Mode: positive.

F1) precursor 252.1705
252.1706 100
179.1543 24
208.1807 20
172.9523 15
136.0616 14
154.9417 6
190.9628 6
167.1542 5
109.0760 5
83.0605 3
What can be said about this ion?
Ion formula probably C13H22N3O2+. Another ion of the same compound would help confirm this. (p = 0.73). Observed at 0.5 min.
Annotated peaks: 83.0605 = C4H7N2+ loss of C9H15NO2; 109.0760 = C6H9N2+ loss of C7H13NO2; 167.1542 = C10H19N2+ loss of C3H3NO2; 179.1543 = C11H19N2+ loss of C2H3NO2; 208.1807 = C12H22N3+ loss of CO2; 252.1706 = C13H22N3O2+ precursor

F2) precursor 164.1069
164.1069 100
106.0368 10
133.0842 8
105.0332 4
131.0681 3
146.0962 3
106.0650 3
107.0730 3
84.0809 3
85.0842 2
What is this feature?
Ion formula C10H14NO+; adduct and structure open. Observed at 0.5 min.

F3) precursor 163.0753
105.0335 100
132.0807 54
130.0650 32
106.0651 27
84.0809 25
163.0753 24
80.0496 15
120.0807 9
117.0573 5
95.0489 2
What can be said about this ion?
Small ions: 106.0651 C7H8N+, 84.0809 C5H10N+. Possible markers: 84.0809 (lysine or pipecolate immonium). Observed at 0.5 min.

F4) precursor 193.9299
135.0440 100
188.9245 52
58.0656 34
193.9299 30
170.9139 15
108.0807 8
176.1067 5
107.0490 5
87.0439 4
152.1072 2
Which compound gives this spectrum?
Likely inorganic or metal-containing ion. A better scan would help confirm this. (p = 0.78). Observed at 0.5 min.

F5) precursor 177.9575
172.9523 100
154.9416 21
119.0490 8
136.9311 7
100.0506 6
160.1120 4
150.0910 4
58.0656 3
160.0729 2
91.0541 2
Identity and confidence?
Likely inorganic or metal-containing ion. (p = 0.80). Observed at 0.5 min.

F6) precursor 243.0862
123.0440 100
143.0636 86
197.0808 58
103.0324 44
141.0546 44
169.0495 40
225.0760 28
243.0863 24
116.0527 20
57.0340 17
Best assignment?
Likely formula C11H14O6 ([M+H]+, ion C11H15O6+). (p = 0.74). Observed at 0.5 min.
Annotated peaks: 57.0340 = C3H5O+ loss of C8H10O5; 123.0440 = C7H7O2+ loss of C4H8O4; 141.0546 = C7H9O3+ loss of C4H6O3; 169.0495 = C8H9O4+ loss of C3H6O2; 197.0808 = C10H13O4+ loss of CH2O2; 225.0760 = C11H13O5+ loss of H2O; 243.0863 = C11H15O6+ precursor

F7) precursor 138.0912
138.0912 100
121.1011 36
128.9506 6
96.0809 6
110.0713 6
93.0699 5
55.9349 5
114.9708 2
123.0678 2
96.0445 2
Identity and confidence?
Ion formula probably C8H12NO+. Observed at 0.5 min.

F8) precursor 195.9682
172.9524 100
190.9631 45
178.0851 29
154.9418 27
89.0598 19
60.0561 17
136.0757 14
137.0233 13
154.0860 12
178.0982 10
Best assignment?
Likely inorganic or metal-containing ion. A better scan would help confirm this. (p = 0.78). Observed at 0.6 min.

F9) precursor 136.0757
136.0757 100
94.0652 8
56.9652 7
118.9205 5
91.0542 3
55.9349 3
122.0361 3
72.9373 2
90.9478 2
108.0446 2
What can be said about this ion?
Ion formula C8H10NO+; adduct and structure open. Observed at 0.6 min.

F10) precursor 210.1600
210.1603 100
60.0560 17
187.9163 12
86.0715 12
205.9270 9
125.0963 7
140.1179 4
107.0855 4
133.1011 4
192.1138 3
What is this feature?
Ion formula probably C11H20N3O+. (p = 0.66). Observed at 0.6 min.
Annotated peaks: 86.0715 = C3H8N3+ loss of C8H12O; 107.0855 = C8H11+ loss of C3H9N3O; 125.0963 = C8H13O+ loss of C3H7N3; 133.1011 = C10H13+ loss of CH7N3O; 140.1179 = C7H14N3+ loss of C4H6O; 210.1603 = C11H20N3O+ precursor

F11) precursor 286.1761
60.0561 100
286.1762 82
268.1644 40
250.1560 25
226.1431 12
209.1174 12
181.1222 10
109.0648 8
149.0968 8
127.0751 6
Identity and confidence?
Ion formula probably C13H24N3O4+. (p = 0.71). Observed at 0.6 min.
Annotated peaks: 109.0648 = C7H9O+ loss of C6H15N3O3; 127.0751 = C7H11O2+ loss of C6H13N3O2; 149.0968 = C10H13O+ loss of C3H11N3O3; 181.1222 = C11H17O2+ loss of C2H7N3O2; 209.1174 = C12H17O3+ loss of CH7N3O; 226.1431 = C12H20NO3+ loss of CH4N2O; 286.1762 = C13H24N3O4+ precursor

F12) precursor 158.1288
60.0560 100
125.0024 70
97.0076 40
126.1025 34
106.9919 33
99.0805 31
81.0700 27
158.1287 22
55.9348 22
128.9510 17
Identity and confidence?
Ion formula probably C7H16N3O+. Observed at 0.6 min.

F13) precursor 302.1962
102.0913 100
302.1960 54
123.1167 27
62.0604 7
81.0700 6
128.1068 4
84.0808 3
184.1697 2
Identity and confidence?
Tentatively CC1(C)CC(OC(=O)CCC(=O)O)CC(C)(C)N1CCO (C15H27NO5, [M+H]+). (p = 0.65). Observed at 0.6 min.
Annotated peaks: 62.0604 = C2H8NO+; 81.0700 = C6H9+; 102.0913 = C5H12NO+; 123.1167 = C9H15+ loss of C6H13NO5; 128.1068 = C7H14NO+ loss of C8H14O4; 302.1960 = C15H28NO5+ precursor
Chance of each structure for C15H27NO5 [M+H]+: CC1(C)CC(OC(=O)CCC(=O)O)CC(C)(C)N1CCO (65%); CC1(C)CC(O)CC(C)(C)N1CCOC(=O)CCC(=O)O (5%); CCON1C(C)(C)CC(OC(=O)CCC(=O)O)CC1(C)C (4%); CC(O)N1C(C)(C)CC(OC(=O)CCC(=O)O)CC1(C)C (3%); none of these (23%)

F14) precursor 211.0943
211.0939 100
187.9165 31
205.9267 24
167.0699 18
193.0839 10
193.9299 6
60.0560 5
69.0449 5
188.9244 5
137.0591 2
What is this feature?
Likely inorganic or metal-containing ion. A better scan would help confirm this. (p = 0.78). Observed at 0.6 min.

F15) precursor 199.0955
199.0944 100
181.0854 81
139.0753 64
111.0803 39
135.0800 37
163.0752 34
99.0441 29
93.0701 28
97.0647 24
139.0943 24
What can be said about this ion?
Mass differences fit H2O to 181.0854, 2 H2O to 163.0752, C2H4O2 to 139.0753, CH2O2 + H2O to 135.0800. Small ions: 135.0800 C9H11O+, 111.0803 C7H11O+, 99.0441 C5H7O2+, 97.0647 C6H9O+, 93.0701 C7H9+. Observed at 0.6 min.

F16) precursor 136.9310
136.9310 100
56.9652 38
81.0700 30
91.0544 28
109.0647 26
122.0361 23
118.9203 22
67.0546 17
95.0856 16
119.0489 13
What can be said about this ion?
Mass differences fit H2O to 118.9203, HPO3 to 56.9652. Observed at 0.6 min.

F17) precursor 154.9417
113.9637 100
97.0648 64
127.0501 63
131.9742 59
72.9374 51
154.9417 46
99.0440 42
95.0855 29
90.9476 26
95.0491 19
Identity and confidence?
Likely inorganic or metal-containing ion. A better scan would help confirm this. (p = 0.78). Observed at 0.6 min.

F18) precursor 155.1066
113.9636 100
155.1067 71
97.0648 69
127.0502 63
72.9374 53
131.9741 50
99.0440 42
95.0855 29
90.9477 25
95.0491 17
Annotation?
Likely formula C9H14O2 ([M+H]+, ion C9H15O2+). Observed at 0.7 min.

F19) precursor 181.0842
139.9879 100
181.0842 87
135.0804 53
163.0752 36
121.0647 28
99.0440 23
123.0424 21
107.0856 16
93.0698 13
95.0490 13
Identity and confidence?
Small ions: 135.0804 C9H11O+, 121.0647 C8H9O+, 107.0856 C8H11+, 99.0440 C5H7O2+, 95.0490 C6H7O+, 93.0698 C7H9+. Observed at 0.7 min.

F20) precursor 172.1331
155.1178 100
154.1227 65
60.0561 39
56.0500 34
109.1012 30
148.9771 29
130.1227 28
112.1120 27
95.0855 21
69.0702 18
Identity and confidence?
Ion formula C9H18NO2+; adduct and structure open. (p = 0.94). Observed at 0.7 min.
Annotated peaks: 56.0500 = C3H6N+ loss of C6H12O2; 69.0702 = C5H9+ loss of C4H9NO2; 95.0855 = C7H11+ loss of C2H7NO2; 109.1012 = C8H13+ loss of CH5NO2; 112.1120 = C7H14N+ loss of C2H4O2; 130.1227 = C7H16NO+ loss of C2H2O; 154.1227 = C9H16NO+ loss of H2O

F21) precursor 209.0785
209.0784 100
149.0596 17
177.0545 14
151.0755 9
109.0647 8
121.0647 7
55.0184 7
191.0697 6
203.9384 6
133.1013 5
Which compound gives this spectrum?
Ion formula C9H14NaO4+; adduct and structure open. Another ion of the same compound would help confirm this. Observed at 0.7 min.

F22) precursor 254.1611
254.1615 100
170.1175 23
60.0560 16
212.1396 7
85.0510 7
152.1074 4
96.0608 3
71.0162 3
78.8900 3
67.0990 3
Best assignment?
Ion formula probably C11H20N5O2+. A better scan would help confirm this. (p = 0.70). Observed at 0.7 min.
Annotated peaks: 152.1074 = C9H14NO+ loss of C2H6N4O; 170.1175 = C9H16NO2+ loss of C2H4N4; 212.1396 = C10H18N3O2+ loss of CH2N2; 254.1615 = C11H20N5O2+ precursor
Chance of each structure for C11H19N5O2 [M+H]+: Verpacamide A, NC(N)=NCCCC1NC(=O)C2CCCN2C1=O (25%); none of these (75%)

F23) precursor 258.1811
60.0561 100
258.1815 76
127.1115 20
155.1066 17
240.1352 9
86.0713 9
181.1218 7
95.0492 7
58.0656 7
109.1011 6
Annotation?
Ion formula probably C12H24N3O3+. (p = 0.51). Observed at 0.7 min.
Annotated peaks: 58.0656 = C3H8N+; 86.0713 = C3H8N3+ loss of C9H16O3; 95.0492 = C6H7O+ loss of C6H17N3O2; 109.1011 = C8H13+ loss of C4H11N3O3; 127.1115 = C8H15O+ loss of C4H9N3O2; 155.1066 = C9H15O2+ loss of C3H9N3O; 181.1218 = C11H17O2+ loss of CH7N3O; 258.1815 = C12H24N3O3+ precursor

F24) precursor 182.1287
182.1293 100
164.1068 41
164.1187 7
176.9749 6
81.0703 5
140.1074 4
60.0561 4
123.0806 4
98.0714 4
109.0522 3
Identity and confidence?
Ion formula probably C9H16N3O+. Observed at 0.7 min.

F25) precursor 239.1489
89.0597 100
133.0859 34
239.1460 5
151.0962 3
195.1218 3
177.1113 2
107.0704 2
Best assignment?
Likely pentaethylene glycol, OCCOCCOCCOCCOCCO (C10H22O6, [M+H]+). Likely class: Organooxygen compounds. (p = 0.90). Observed at 0.7 min.
Annotated peaks: 89.0597 = C4H9O2+ (piece *CCOCCO); 133.0859 = C6H13O3+ (piece *CCOCCOCCO); 239.1460 = C10H23O6+ precursor
Chance of each structure for C10H22O6 [M+H]+: pentaethylene glycol, OCCOCCOCCOCCOCCO (90%); none of these (10%)

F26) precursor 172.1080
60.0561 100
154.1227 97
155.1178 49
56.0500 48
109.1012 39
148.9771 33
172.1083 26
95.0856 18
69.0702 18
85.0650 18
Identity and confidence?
Likely formula C7H13N3O2 ([M+H]+, ion C7H14N3O2+). Observed at 0.7 min.

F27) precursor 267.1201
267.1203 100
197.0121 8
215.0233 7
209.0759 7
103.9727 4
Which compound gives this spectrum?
Ion formula probably C12H20NaO5+. A better scan would help confirm this. Observed at 0.8 min.

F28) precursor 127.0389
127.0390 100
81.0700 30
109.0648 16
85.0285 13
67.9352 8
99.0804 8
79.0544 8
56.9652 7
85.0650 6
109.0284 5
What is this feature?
Ion formula C6H7O3+; adduct and structure open. Observed at 0.8 min.

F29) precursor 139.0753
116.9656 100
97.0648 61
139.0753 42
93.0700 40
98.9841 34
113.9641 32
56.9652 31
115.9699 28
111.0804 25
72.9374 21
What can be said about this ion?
Ion formula C8H11O2+; adduct and structure open. Observed at 0.8 min.

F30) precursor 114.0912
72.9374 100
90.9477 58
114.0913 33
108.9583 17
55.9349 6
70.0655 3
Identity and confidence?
Ion formula probably C6H12NO+. Some main peaks are unassigned, so the spectrum may be mixed. Observed at 0.8 min.

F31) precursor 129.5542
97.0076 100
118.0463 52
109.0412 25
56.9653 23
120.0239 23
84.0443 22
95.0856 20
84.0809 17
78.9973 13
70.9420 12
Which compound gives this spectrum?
Unknown. Observed at 0.8 min.

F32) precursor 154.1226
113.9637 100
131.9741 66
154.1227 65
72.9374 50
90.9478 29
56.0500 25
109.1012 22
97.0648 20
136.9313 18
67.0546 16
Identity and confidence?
Ion formula C9H16NO+; adduct and structure open. Some main peaks are unassigned, so the spectrum may be mixed. Observed at 0.8 min.

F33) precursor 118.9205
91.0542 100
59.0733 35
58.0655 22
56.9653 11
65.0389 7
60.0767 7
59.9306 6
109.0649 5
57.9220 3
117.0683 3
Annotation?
Unassigned. Observed at 0.8 min.

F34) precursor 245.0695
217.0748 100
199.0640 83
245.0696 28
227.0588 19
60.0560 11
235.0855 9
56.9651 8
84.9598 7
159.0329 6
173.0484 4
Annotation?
Likely metal adduct ion. (p = 0.85). Observed at 0.8 min.

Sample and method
Source given for the study: environmental samples
Acquired on: Q Exactive
Run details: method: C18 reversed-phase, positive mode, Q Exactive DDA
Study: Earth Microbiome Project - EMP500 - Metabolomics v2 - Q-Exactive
